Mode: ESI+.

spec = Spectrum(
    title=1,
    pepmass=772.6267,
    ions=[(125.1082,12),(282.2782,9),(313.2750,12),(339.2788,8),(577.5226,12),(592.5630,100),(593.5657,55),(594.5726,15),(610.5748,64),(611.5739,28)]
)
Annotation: Ion C44H86NO9+, likely [M+H]+ of C44H85NO9; structure open. Likely class: Sphingolipids. Retention time: 292 s. CE 20.
Fragment ions: 611.5739: C42H75O2+ (C2H11NO7 lost) | 610.5748: C38H76NO4+ (C6H10O5 lost) | 593.5657: C42H73O+ (C2H13NO8 lost) | 592.5630: C38H74NO3+ (C6H12O6 lost) | 577.5226: C37H69O4+ (C7H17NO5 lost) | 313.2750: C19H37O3+ | 282.2782: C18H36NO+

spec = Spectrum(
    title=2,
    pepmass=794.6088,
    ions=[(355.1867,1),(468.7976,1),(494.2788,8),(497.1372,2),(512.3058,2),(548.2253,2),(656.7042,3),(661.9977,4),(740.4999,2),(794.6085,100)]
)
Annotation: Composition C44H85NNaO9+; not identified further. Another ion of the same compound would help confirm this. Retention time: 292 s. CE 20.

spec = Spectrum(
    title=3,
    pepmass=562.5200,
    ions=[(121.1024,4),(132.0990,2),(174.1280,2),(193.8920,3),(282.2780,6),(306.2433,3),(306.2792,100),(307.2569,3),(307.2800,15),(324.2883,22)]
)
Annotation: Ion C36H68NO3+, likely [M+H]+ of C36H67NO3; structure open. Retention time: 297 s. CE 20.
Structure candidates for C36H67NO3 [M+H]+, most likely first: 9% CCCCCC=CCC=CCCCCCCCC(=O)NCCOC(=O)CCCCCCCCCCCCCCC (in silico) | 8% 2-(hexadecanoylamino)ethyl (9Z,12Z)-octadeca-9,12-dienoate, CCCCCC=CCC=CCCCCCCCC(=O)OCCNC(=O)CCCCCCCCCCCCCCC | 4% N-hexadecanoyl-N-(2-hydroxyethyl)octadeca-9,12-dienamide, CCCCCC=CCC=CCCCCCCCC(=O)N(CCO)C(=O)CCCCCCCCCCCCCCC | 79% none of these
Fragment ions: 324.2883: C20H38NO2+ | 306.2792: C20H36NO+ | 282.2780: C18H36NO+ | 121.1024: C9H13+

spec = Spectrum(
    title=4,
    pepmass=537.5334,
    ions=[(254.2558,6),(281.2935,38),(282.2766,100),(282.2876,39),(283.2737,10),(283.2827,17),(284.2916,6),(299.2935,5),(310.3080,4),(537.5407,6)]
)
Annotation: Ion C34H69N2O2+, likely [M+H]+ of C34H68N2O2; structure open. Retention time: 293 s. CE 20.

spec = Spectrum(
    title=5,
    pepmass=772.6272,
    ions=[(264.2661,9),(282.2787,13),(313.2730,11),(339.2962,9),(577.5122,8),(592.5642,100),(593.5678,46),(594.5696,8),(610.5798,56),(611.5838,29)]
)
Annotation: Ion C44H86NO9+, likely [M+H]+ of C44H85NO9; structure open. Likely class: Sphingolipids. Retention time: 290 s. CE 20.
Fragment ions: 610.5798: C38H76NO4+ (C6H10O5 lost) | 592.5642: C38H74NO3+ (C6H12O6 lost) | 313.2730: C19H37O3+ | 282.2787: C18H36NO+

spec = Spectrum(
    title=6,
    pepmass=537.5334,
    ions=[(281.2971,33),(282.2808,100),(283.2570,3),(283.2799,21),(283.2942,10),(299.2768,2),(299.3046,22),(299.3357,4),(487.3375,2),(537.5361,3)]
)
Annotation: Tentatively N-[2-(hexadecanoylamino)ethyl]hexadecanamide, CCCCCCCCCCCCCCCC(=O)NCCNC(=O)CCCCCCCCCCCCCCC or a related isomer (C34H68N2O2, [M+H]+). Likely class: Fatty Acyls. Retention time: 293 s. CE 20.
Structure candidates for C34H68N2O2 [M+H]+, most likely first: 67% N-[2-(hexadecanoylamino)ethyl]hexadecanamide, CCCCCCCCCCCCCCCC(=O)NCCNC(=O)CCCCCCCCCCCCCCC | 33% none of these
Fragment ions: 537.5361: C34H69N2O2+ precursor | 299.3046: C18H39N2O+ | 282.2808: C18H36NO+ | 281.2971: C18H37N2+

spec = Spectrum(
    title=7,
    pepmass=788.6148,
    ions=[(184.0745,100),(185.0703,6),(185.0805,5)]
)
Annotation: Ion C44H87NO8P+, likely [M+H]+ of C44H86NO8P; structure open. Likely class: Glycerophospholipids. Retention time: 297 s. CE 20.

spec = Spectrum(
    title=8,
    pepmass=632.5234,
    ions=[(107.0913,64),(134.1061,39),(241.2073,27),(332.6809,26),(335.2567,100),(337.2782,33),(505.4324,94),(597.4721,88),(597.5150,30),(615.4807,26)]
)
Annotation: Ion formula probably C39H70NO5+. Retention time: 291 s. CE 20.

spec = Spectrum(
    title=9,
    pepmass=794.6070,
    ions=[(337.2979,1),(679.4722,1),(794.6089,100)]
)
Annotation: A weak lead: HexCer 38:1;O3, C44H85NO9, [M+Na]+. Another ion of the same compound would help confirm this. Retention time: 290 s. CE 20.
Fragment ions: 794.6089: C44H85NNaO9+ precursor | 679.4722: C37H68NaO9+ (C7H17N lost)

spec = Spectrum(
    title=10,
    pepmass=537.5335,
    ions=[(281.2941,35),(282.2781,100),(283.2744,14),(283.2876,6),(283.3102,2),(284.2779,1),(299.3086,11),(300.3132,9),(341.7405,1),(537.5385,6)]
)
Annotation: Tentatively N-[2-(hexadecanoylamino)ethyl]hexadecanamide, CCCCCCCCCCCCCCCC(=O)NCCNC(=O)CCCCCCCCCCCCCCC or a related isomer (C34H68N2O2, [M+H]+). Likely class: Fatty Acyls. Retention time: 291 s. CE 20.
Structure candidates for C34H68N2O2 [M+H]+, most likely first: 67% N-[2-(hexadecanoylamino)ethyl]hexadecanamide, CCCCCCCCCCCCCCCC(=O)NCCNC(=O)CCCCCCCCCCCCCCC | 33% none of these
Fragment ions: 537.5385: C34H69N2O2+ precursor | 283.2744: C17H35N2O+ | 282.2781: C18H36NO+ | 281.2941: C18H37N2+

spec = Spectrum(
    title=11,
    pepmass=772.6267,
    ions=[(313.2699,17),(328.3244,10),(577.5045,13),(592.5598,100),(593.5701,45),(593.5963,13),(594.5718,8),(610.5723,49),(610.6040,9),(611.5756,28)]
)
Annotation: Ion C44H86NO9+, likely [M+H]+ of C44H85NO9; structure open. Likely class: Sphingolipids. Retention time: 293 s. CE 20.
Fragment ions: 611.5756: C42H75O2+ (C2H11NO7 lost) | 610.5723: C38H76NO4+ (C6H10O5 lost) | 593.5701: C42H73O+ (C2H13NO8 lost) | 577.5045: C33H69O7+ (C11H17NO2 lost)

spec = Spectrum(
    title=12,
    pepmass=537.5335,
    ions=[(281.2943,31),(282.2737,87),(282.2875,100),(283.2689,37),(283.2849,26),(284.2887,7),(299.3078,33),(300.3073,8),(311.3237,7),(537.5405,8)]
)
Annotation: Ion C34H69N2O2+, likely [M+H]+ of C34H68N2O2; structure open. Much of the strong signal is not assigned to this ion. Retention time: 292 s. CE 20.

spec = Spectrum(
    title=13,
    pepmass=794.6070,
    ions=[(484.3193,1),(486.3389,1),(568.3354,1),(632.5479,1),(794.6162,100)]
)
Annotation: Ion C44H85NNaO9+, likely [M+Na]+ of C44H85NO9; structure open. Another ion of the same compound would help confirm this. Retention time: 291 s. CE 20.
Fragment ions: 794.6162: C44H85NNaO9+ precursor | 632.5479: C36H74NO7+ (C8H11NaO2 lost)

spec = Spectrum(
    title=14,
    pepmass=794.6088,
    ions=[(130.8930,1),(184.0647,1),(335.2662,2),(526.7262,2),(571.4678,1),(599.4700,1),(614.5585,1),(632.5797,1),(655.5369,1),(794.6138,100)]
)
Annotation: Ion formula probably C44H85NNaO9+. Another ion of the same compound would help confirm this. Retention time: 292 s. CE 20.
Fragment ions: 794.6138: C44H85NNaO9+ precursor | 632.5797: C37H78NO6+ (C7H7NaO3 lost) | 571.4678: C35H64NaO4+

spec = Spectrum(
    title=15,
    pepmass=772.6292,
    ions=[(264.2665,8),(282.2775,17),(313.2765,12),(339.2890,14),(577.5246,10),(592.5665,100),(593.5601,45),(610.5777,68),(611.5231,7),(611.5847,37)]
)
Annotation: Ion C44H86NO9+, likely [M+H]+ of C44H85NO9; structure open. This scan alone may not settle the call. Retention time: 291 s. CE 20.
Fragment ions: 611.5231: C37H71O6+ (C7H15NO3 lost) | 610.5777: C38H76NO4+ (C6H10O5 lost) | 592.5665: C38H74NO3+ (C6H12O6 lost) | 339.2890: C21H39O3+ | 282.2775: C18H36NO+ | 264.2665: C18H34N+

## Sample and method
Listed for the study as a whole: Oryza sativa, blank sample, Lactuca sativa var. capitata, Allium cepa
Mass spectrometer: Waters Xevo G2 Q-Tof
Sample metadata: organism: Triticum aestivum; tissue: Endosperm; cultivar: Nanbu komugi
Data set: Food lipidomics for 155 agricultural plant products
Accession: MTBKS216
